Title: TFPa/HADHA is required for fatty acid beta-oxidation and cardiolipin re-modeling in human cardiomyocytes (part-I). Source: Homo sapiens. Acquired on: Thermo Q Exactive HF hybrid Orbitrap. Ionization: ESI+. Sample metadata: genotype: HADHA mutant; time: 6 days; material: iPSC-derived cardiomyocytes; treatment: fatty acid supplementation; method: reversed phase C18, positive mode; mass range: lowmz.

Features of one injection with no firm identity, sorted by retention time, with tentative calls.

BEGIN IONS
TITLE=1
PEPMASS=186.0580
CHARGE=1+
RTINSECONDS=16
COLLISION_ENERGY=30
186.058 100 C8H12NO2S+ precursor
168.048 2 C8H10NOS+ (H2O lost)
106.065 6 C7H8N+ (CH4O2S lost)
93.057 1 C6H7N+•
END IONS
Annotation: Ion formula probably C8H12NO2S+. This spectrum alone may not be enough to confirm it.

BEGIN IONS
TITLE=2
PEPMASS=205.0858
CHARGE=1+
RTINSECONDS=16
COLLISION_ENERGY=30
167.033 1
149.023 100 C8H5O3+ (C4H8 lost)
121.028 2
END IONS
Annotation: Composition C12H13O3+; not identified further.

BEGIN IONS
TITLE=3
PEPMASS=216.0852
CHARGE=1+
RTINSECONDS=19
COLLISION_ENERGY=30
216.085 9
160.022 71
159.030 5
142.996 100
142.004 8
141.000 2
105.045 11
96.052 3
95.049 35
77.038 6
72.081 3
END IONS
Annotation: Losses from the precursor: C4H8 to 160.022. Fragments with one fitting formula: 105.045 C6H5N2+, 95.049 C6H7O+, 77.038 C6H5+.

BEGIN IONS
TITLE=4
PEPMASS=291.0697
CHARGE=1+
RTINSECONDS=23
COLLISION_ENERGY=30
291.070 16 C10H12N4NaO5+ precursor
218.239 1
159.028 100 C5H4N4NaO+
END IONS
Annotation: Ion formula probably C10H12N4NaO5+.
Candidates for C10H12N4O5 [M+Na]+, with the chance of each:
Inosine, O=c1nc[nH]c2c1ncn2C1OC(CO)C(O)C1O (0.38)
none of these (0.62)

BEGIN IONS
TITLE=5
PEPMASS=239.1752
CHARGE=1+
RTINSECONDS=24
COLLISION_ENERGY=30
239.175 100 C13H23N2O2+ precursor
222.149 2 C13H20NO2+ (NH3 lost)
166.086 26 C9H12NO2+ (C4H11N lost)
123.117 35 C9H15+
100.040 1
89.060 2
81.070 1
END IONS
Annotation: Tentatively 1-(2,2,6,6-tetramethylpiperidin-4-yl)pyrrolidine-2,5-dione, CC1(C)CC(N2C(=O)CCC2=O)CC(C)(C)N1 (C13H22N2O2, [M+H]+).
Candidates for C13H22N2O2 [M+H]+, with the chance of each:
1-(2,2,6,6-tetramethylpiperidin-4-yl)pyrrolidine-2,5-dione, CC1(C)CC(N2C(=O)CCC2=O)CC(C)(C)N1 (0.54)
none of these (0.46)

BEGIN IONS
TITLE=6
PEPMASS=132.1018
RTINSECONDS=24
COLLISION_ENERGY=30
132.101 4 C6H14NO2+ precursor
90.091 1
90.055 6 C3H8NO2+ (C3H6 lost)
86.096 100 C5H12N+ (CH2O2 lost)
86.060 6 C4H8NO+ (C2H6O lost)
END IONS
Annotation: Tentatively Leucine, CC(C)CC(N)C(=O)O or a related isomer (C6H13NO2, [M+H]+). Likely class: Carboxylic acids and derivatives.
Candidates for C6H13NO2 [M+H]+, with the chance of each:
Leucine, CC(C)CC(N)C(=O)O (0.55)
Isoleucine, CCC(C)C(N)C(=O)O (0.06)
none of these (0.39)

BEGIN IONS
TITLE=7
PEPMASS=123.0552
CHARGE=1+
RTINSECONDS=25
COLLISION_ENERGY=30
123.055 100 C6H7N2O+ precursor
106.029 1 C6H4NO+ (NH3 lost)
96.044 5 C5H6NO+ (HCN lost)
80.049 15 C5H6N+ (HNCO lost)
END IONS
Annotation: [M+H]+ of C6H6N2O, probably Nicotinamide, NC(=O)c1cccnc1. Likely class: Pyridines and derivatives.
Candidates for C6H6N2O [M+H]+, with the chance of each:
Nicotinamide, NC(=O)c1cccnc1 (0.88)
none of these (0.12)

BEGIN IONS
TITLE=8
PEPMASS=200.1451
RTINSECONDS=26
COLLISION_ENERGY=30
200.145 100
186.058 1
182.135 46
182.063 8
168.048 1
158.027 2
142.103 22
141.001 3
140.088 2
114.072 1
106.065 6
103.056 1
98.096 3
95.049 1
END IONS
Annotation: Losses from the precursor: H2O to 182.135. Fragments with one fitting formula: 106.065 C7H8N+, 98.096 C6H12N+.

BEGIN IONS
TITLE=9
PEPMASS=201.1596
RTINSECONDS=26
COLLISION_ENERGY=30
201.161 2 C10H21N2O2+ precursor
185.118 1
184.133 100 C10H18NO2+ (NH3 lost)
183.138 4
183.066 2
167.106 2
166.122 3
156.138 11 C9H18NO+ (CH3NO lost)
149.096 6
143.107 1
139.112 12 C9H15O+ (CH6N2O lost)
138.128 8 C9H16N+ (CH5NO2 lost)
131.085 2
121.101 18 C9H13+ (CH8N2O2 lost)
111.116 2
107.085 2
100.076 1
97.101 3
97.065 2
95.085 2
93.070 2
81.070 3
END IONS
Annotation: Tentatively decanediamide, NC(=O)CCCCCCCCC(N)=O (C10H20N2O2, [M+H]+). Likely class: Fatty Acyls.
Candidates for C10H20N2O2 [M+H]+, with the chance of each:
decanediamide, NC(=O)CCCCCCCCC(N)=O (0.63)
2-methylnonanediamide, CC(CCCCCCC(N)=O)C(N)=O (0.03)
none of these (0.34)

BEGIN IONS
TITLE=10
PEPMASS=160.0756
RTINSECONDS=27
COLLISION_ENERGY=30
160.076 100 C10H10NO+ precursor
142.996 5
132.081 4 C9H10N+ (CO lost)
130.065 1 C9H8N+ (CH2O lost)
114.037 6
105.045 2
95.049 10 C6H7O+ (C4H3N lost)
77.038 1 C6H5+ (C4H5NO lost)
END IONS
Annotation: Ion formula probably C10H10NO+.

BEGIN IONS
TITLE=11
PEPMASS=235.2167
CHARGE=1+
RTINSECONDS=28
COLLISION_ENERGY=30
235.217 100 C15H27N2+ precursor
219.031 2
218.154 5
178.159 1
162.127 5 C11H16N+ (C4H11N lost)
140.143 52 C9H18N+ (C6H9N lost)
135.856 1
122.096 2
84.081 2
80.947 1
END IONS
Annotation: Ion C15H27N2+, likely [M+H]+ of C15H26N2; structure open.
Candidates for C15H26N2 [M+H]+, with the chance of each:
4-(2,5-dimethylpyrrol-1-yl)-2,2,6,6-tetramethylpiperidine, Cc1ccc(C)n1C1CC(C)(C)NC(C)(C)C1 (0.11)
none of these (0.89)

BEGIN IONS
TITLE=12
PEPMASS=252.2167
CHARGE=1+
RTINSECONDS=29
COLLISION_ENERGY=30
219.042 7
219.022 9
207.158 47 C10H23O4+ (C2H7N lost)
148.817 5
131.107 41 C7H15O2+
117.091 6 C6H13O2+
83.902 5
73.065 100 C4H9O+
END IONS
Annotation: Ion C12H30NO4+, likely [M+NH4]+ of C12H26O4; structure open. Likely class: Organooxygen compounds.
Candidates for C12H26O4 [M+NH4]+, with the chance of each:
2-[2-(2-ethoxypropoxy)propoxy]-1-methoxypropane, CCOC(C)COC(C)COC(C)COC (0.35)
1-ethoxy-2-[2-(2-methoxypropoxy)propoxy]propane, CCOCC(C)OCC(C)OCC(C)OC (0.24)
none of these (0.41)

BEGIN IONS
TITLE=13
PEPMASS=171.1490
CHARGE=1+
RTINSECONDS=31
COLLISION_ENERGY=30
171.149 100 C9H19N2O+ precursor
153.074 11
105.072 1
89.071 48 C3H9N2O+ (C6H10 lost)
83.085 7 C6H11+ (C3H8N2O lost)
72.044 28 C3H6NO+ (C6H13N lost)
END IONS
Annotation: Ion C9H19N2O+, likely [M+H]+ of C9H18N2O; structure open.
Candidates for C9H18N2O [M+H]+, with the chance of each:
3-Cyclohexyl-1,1-dimethylurea, CN(C)C(=O)NC1CCCCC1 (0.26)
none of these (0.74)

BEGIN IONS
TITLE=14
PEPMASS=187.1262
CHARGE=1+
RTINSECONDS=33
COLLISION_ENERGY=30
187.126 73 C9H19N2S+ precursor
142.069 4 C7H12NS+ (C2H7N lost)
105.048 4 C3H9N2S+ (C6H10 lost)
88.022 100 C3H6NS+ (C6H13N lost)
83.086 18 C6H11+ from *C1CCCCC1
END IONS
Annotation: [M+H]+ of C9H18N2S, probably 3-cyclohexyl-1,1-dimethylthiourea, CN(C)C(=S)NC1CCCCC1.
Candidates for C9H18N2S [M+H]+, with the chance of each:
3-cyclohexyl-1,1-dimethylthiourea, CN(C)C(=S)NC1CCCCC1 (0.76)
none of these (0.24)

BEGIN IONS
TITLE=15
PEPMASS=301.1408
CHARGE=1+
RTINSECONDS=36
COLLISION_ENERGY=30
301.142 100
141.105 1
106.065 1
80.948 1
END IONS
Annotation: Composition C16H22NaO4+; not identified further. This ion alone may not settle the call.
